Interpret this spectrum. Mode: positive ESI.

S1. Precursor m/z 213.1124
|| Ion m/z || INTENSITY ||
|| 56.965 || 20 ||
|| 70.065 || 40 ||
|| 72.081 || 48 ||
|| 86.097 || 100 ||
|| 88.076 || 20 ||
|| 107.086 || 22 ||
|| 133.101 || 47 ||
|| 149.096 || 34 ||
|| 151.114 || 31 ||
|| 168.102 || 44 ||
Neutral losses: CH2O2 + H2O to 149.096. Low-mass fragments fit 133.101 C10H13+, 107.086 C8H11+, 88.076 C4H10NO+, 72.081 C4H10N+, 70.065 C4H8N+. No confident formula. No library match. Observed at 150 s.

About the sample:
Source: Mus musculus
Acquired on: Q-Exactive
Preparation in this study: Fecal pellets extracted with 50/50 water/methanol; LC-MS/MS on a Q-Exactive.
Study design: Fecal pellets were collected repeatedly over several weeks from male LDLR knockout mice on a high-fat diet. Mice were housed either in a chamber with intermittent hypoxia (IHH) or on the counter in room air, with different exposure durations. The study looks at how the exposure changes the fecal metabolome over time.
Latitude and longitude as deposited: 32.84 N, 117.26 W
Genotype: LDLR knockout
Cage: 9
Extract: 50/50 water/methanol
Material: feces
Setting: In chamber
Time: collection 7
Dose: 4 weeks
Medium: high-fat diet
Treatment: intermittent hypoxia (IHH)
Dataset: Mouse Fecal Metabolites
MassIVE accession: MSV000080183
